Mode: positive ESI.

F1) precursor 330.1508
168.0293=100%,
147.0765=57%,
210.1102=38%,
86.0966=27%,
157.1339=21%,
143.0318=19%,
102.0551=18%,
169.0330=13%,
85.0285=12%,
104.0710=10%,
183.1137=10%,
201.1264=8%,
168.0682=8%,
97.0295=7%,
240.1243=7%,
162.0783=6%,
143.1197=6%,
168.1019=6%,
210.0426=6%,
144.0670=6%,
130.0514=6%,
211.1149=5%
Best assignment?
Fragments with one fitting formula: 147.0765 C5H11N2O3+, 104.0710 C4H10NO2+, 102.0551 C4H8NO2+, 86.0966 C5H12N+, 85.0285 C4H5O2+. No confident formula. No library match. RT = 53 s

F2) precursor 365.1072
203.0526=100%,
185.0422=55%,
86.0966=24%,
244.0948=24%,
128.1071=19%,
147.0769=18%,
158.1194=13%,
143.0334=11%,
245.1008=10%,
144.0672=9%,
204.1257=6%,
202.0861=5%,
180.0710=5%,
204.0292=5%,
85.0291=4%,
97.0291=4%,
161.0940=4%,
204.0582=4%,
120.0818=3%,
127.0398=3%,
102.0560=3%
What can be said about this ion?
Precursor loses C6H12O6 to 185.0422. Fragments with one fitting formula: 86.0966 C5H12N+. No confident formula. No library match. RT = 88 s

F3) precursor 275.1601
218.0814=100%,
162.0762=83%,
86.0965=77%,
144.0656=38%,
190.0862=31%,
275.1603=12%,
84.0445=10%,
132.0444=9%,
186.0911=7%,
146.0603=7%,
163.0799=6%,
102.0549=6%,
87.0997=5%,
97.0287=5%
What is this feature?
Likely formula C12H22N2O5 ([M+H]+, ion C12H23N2O5+). (p = 0.99). RT = 90 s.
Peaks:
- 84.0445: C4H6NO+ (C8H17NO4 lost)
- 86.0965: C5H12N+ (C7H11NO5 lost)
- 97.0287: C5H5O2+ (C7H18N2O3 lost)
- 102.0549: C4H8NO2+ (C8H15NO3 lost)
- 132.0444: C8H6NO+ (C4H17NO4 lost)
- 144.0656: C6H10NO3+ (C6H13NO2 lost)
- 146.0603: C9H8NO+ (C3H15NO4 lost)
- 162.0762: C6H12NO4+ (C6H11NO lost)
- 186.0911: C12H12NO+ (H11NO4 lost)
- 190.0862: C11H12NO2+ (CH11NO3 lost)
- 275.1603: C12H23N2O5+ precursor

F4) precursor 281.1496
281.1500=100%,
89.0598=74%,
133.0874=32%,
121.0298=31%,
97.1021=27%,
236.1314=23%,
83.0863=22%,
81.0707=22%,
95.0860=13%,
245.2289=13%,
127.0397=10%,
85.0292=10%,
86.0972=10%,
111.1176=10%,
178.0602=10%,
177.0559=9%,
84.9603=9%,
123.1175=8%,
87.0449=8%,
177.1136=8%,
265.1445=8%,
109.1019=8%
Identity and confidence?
Likely formula C14H20N2O4 ([M+H]+, ion C14H21N2O4+). This scan alone may not settle the call. (p = 0.92). RT = 93 s.
Peaks:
- 81.0707: C6H9+
- 83.0863: C6H11+ (C8H10N2O4 lost)
- 85.0292: C4H5O2+ (C10H16N2O2 lost)
- 86.0972: C5H12N+ (C9H9NO4 lost)
- 87.0449: C4H7O2+ (C10H14N2O2 lost)
- 95.0860: C7H11+ (C7H10N2O4 lost)
- 97.1021: C7H13+ (C7H8N2O4 lost)
- 109.1019: C8H13+ (C6H8N2O4 lost)
- 111.1176: C8H15+ (C6H6N2O4 lost)
- 123.1175: C9H15+ (C5H6N2O4 lost)
- 127.0397: C6H7O3+ (C8H14N2O lost)
- 281.1500: C14H21N2O4+ precursor
Chance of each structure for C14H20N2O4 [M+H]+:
- COC(=O)C(NC(=O)C(N)Cc1ccccc1)C(C)O (in silico) 19%
- not listed 81%

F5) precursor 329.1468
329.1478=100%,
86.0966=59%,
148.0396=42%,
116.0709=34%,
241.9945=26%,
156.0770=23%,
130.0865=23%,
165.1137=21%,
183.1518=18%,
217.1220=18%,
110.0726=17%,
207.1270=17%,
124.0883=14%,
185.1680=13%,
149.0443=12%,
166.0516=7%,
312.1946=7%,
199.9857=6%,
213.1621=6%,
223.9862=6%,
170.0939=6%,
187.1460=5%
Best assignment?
Fragments with one fitting formula: 116.0709 C5H10NO2+, 86.0966 C5H12N+. No confident formula. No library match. RT = 103 s

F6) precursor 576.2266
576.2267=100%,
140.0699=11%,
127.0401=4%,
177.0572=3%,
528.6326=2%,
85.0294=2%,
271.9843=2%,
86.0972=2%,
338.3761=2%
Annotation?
Fragments with one fitting formula: 86.0972 C5H12N+, 85.0294 C4H5O2+. Candidate ion formulas, none certain: C23H39NNaO14+, score 0.17. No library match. RT = 106 s

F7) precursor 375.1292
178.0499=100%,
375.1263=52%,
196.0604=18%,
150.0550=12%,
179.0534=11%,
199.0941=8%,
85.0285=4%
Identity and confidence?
Tentative composition C16H23O10+. This ion alone may not settle the call. Much of the strong signal is not assigned to this ion. RT = 116 s

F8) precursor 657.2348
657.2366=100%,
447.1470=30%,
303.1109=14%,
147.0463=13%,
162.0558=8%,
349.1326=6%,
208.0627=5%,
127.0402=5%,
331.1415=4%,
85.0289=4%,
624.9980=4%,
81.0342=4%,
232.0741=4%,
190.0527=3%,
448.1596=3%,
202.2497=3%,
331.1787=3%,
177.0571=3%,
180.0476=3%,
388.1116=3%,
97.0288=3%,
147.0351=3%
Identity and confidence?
Fragments with one fitting formula: 97.0288 C5H5O2+, 85.0289 C4H5O2+, 81.0342 C5H5O+. No confident formula. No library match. RT = 127 s

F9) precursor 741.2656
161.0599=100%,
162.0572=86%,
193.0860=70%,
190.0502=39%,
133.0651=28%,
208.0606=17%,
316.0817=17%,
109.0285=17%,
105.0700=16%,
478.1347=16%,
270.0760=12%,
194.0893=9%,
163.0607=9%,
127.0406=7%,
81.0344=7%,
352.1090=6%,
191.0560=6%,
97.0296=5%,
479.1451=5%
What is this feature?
Fragments with one fitting formula: 105.0700 C8H9+, 81.0344 C5H5O+. No confident formula. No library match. RT = 131 s

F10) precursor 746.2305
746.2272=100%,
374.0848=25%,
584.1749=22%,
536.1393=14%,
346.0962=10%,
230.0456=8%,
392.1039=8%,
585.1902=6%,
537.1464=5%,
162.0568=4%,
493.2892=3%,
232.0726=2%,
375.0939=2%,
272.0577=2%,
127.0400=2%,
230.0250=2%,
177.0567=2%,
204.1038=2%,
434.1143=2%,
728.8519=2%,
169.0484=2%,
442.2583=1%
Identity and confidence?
Precursor loses C6H10O5 to 584.1749. Fragments with one fitting formula: 127.0400 C6H7O3+. No confident formula. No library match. RT = 132 s

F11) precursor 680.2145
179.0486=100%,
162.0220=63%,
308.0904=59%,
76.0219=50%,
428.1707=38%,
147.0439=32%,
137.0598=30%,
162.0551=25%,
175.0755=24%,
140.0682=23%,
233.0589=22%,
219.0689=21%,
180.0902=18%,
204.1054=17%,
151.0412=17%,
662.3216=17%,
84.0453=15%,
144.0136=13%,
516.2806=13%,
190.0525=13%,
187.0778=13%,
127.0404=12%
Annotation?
Fragments with one fitting formula: 84.0453 C4H6NO+. No confident formula. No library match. RT = 134 s

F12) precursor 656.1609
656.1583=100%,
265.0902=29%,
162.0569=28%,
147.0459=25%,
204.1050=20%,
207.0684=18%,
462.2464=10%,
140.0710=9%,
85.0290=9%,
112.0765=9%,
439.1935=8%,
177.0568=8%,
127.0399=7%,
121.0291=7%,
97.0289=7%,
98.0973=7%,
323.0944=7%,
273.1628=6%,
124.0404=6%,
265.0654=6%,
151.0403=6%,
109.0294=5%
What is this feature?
Fragments with one fitting formula: 140.0710 C7H10NO2+, 127.0399 C6H7O3+, 112.0765 C6H10NO+, 109.0294 C6H5O2+, 98.0973 C6H12N+, 97.0289 C5H5O2+, 85.0290 C4H5O2+. No confident formula. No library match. RT = 134 s

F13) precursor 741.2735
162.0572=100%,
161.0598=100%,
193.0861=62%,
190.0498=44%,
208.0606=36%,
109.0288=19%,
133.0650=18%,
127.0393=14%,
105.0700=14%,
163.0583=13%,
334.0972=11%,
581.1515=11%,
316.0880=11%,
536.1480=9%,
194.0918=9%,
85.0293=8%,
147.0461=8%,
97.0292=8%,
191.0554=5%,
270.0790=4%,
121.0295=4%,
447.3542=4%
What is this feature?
Likely formula C33H41NO17 ([M+NH4]+, ion C33H45N2O17+). This ion alone may not settle the call. (p = 0.72). RT = 137 s.
Peaks:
- 85.0293: C4H5O2+
- 97.0292: C5H5O2+
- 105.0700: C8H9+
- 109.0288: C6H5O2+
- 121.0295: C7H5O2+
- 127.0393: C6H7O3+
- 133.0650: C9H9O+
- 161.0598: C10H9O2+
- 190.0498: C10H8NO3+
- 193.0861: C11H13O3+
- 208.0606: C10H10NO4+
- 316.0880: C9H18NO11+
- 334.0972: C9H20NO12+
- 581.1515: C26H29O15+ (C7H16N2O2 lost)

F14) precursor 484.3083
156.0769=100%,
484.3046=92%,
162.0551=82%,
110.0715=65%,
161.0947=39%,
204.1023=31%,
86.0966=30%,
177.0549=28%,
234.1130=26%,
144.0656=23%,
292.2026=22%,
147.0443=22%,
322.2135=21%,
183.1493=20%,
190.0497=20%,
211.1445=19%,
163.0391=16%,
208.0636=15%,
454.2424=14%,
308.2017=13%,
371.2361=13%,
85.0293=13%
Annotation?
Fragments with one fitting formula: 144.0656 C6H10NO3+, 86.0966 C5H12N+, 85.0293 C4H5O2+. No confident formula. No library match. RT = 140 s

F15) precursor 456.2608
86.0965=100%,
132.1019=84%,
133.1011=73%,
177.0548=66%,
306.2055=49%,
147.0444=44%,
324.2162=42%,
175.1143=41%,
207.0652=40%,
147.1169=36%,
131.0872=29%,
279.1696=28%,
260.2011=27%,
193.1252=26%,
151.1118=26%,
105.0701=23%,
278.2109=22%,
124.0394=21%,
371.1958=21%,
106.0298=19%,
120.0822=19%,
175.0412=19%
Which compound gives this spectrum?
Likely formula C23H37NO8 ([M+H]+, ion C23H38NO8+). (p = 0.74). RT = 157 s.
Peaks:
- 86.0965: C5H12N+
- 105.0701: C8H9+
- 106.0298: C6H4NO+
- 124.0394: C6H6NO2+
- 132.1019: C6H14NO2+
- 133.1011: C10H13+
- 147.0444: C9H7O2+
- 147.1169: C11H15+
- 151.1118: C10H15O+
- 177.0548: C10H9O3+
- 207.0652: C11H11O4+
- 260.2011: C17H26NO+ (C6H12O7 lost)
- 278.2109: C17H28NO2+ (C6H10O6 lost)
- 306.2055: C18H28NO3+ (C5H10O5 lost)
- 324.2162: C18H30NO4+ (C5H8O4 lost)
- 371.1958: C18H29NO7+•
Chance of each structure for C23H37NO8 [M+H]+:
- CCC=CCC1C(=O)CCC1CC(=O)NC(C(=O)OC1OCC(O)C(O)C1O)C(C)CC (in silico) 15%
- not listed 85%

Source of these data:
Species: Zea mays
MS platform: Q-Exactive
Preparation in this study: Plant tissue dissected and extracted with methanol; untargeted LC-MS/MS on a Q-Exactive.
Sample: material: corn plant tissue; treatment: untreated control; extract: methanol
Data set: Corn-Bacillus Interaction V
Repository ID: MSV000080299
